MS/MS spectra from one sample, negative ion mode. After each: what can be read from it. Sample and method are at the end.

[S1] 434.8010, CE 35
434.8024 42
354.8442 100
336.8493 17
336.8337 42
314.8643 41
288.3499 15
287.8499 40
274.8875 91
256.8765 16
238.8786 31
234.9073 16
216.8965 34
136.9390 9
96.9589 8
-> Reads as inorganic or metal-containing ion. tR 908 s.

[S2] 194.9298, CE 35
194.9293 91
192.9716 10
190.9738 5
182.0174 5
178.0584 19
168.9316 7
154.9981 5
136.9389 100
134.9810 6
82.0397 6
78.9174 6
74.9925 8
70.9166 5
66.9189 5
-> Reads as inorganic or metal-containing ion. tR 1184 s.

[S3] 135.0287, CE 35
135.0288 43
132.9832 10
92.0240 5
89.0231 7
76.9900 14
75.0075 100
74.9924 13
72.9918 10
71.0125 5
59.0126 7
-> Ion formula C4H7O5-; adduct and structure open. The spectrum may be mixed. tR 830 s.

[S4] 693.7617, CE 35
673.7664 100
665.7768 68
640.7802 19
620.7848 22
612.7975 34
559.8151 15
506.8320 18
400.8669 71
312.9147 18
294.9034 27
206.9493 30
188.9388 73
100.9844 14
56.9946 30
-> Reads as inorganic or metal-containing ion. tR 1484 s.

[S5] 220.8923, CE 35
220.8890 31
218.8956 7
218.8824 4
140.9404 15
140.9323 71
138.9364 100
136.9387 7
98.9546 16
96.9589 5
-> Reads as inorganic or metal-containing ion. tR 884 s.

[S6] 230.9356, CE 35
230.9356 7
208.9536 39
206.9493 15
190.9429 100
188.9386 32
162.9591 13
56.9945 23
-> Reads as inorganic or metal-containing ion. tR 1468 s.

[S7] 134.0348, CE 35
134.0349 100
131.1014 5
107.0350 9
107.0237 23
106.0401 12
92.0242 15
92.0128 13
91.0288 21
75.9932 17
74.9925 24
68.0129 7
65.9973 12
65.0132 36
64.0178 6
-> Precursor loses HCN to 107.0237, CO to 106.0401, C2H2O to 92.0242, HNCO to 91.0288. The spectrum may be mixed. tR 939 s.

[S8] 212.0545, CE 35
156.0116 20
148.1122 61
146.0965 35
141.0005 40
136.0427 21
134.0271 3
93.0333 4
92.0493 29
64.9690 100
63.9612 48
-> Best ion formula, uncertain: C9H10NO5-. This spectrum alone may not be enough to confirm it. The spectrum may be mixed. tR 829 s.

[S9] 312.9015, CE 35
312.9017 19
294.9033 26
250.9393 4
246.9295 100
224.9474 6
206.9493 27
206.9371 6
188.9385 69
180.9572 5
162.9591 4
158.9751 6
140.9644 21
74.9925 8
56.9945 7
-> Reads as inorganic or metal-containing ion. tR 1432 s.

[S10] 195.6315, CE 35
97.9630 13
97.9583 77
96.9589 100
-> Reads as inorganic or metal-containing ion. The spectrum may be mixed. tR 872 s.

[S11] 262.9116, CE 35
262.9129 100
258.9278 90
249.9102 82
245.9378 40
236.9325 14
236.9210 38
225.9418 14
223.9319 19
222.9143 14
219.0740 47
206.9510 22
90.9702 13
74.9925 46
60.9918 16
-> Reads as inorganic or metal-containing ion. tR 1064 s.

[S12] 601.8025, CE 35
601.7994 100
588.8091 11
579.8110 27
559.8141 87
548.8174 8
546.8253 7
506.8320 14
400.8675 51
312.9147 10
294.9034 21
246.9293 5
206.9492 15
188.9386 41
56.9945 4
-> Reads as inorganic or metal-containing ion. tR 1478 s.

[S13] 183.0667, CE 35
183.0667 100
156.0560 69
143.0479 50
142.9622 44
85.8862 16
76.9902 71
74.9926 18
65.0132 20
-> Best ion formula, uncertain: C9H11O4-. Some main peaks are unassigned, so the spectrum may be mixed. tR 849 s.

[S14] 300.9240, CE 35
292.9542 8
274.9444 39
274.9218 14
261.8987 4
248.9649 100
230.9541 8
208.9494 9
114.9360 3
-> Reads as inorganic or metal-containing ion. tR 1220 s.

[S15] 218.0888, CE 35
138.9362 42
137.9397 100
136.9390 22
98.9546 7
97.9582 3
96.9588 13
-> Best ion formula, uncertain: C6H12N5O4-. Some main peaks are unassigned, so the spectrum may be mixed. tR 882 s.

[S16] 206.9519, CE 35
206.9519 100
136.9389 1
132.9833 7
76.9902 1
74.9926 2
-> Reads as inorganic or metal-containing ion. tR 964 s.

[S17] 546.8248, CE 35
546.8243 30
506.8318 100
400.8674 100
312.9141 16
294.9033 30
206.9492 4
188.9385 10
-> Reads as inorganic or metal-containing ion. tR 1494 s.

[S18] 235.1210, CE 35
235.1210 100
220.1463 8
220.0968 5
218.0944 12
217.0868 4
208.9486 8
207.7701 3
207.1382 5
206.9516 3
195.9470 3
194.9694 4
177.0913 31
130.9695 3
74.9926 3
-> Precursor loses NH3 to 218.0944. Tentative formulas, best first: C11H15N4O2- (30% of fragment height). tR 837 s.

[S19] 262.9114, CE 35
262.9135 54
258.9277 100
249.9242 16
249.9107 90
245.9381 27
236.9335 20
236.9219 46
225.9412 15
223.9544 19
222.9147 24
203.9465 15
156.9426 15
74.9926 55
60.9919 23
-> Reads as inorganic or metal-containing ion. tR 1223 s.

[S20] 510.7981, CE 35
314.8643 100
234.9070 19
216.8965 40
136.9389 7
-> Reads as inorganic or metal-containing ion. tR 872 s.

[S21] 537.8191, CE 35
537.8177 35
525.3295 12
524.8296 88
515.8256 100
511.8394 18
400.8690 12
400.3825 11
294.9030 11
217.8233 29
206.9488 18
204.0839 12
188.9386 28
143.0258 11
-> Reads as inorganic or metal-containing ion. tR 1424 s.

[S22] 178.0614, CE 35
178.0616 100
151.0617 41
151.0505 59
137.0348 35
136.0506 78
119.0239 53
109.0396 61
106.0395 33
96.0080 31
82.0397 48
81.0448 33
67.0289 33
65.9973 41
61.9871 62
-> Best ion formula, uncertain: C8H8N3O2-. A better scan would help confirm this. tR 1231 s.

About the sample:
MS platform: Q Exactive
Method: HILIC negative mode DDA
Dose: 90 nM
Treatment: 13C7,15N-labelled homarine
Time: 96 hours
Material: marine particulate matter on filter
Setting: Puget Sound seawater, 8 m depth, summer
Latitude and longitude as deposited: 48.15 N, 123.01 W
Dataset: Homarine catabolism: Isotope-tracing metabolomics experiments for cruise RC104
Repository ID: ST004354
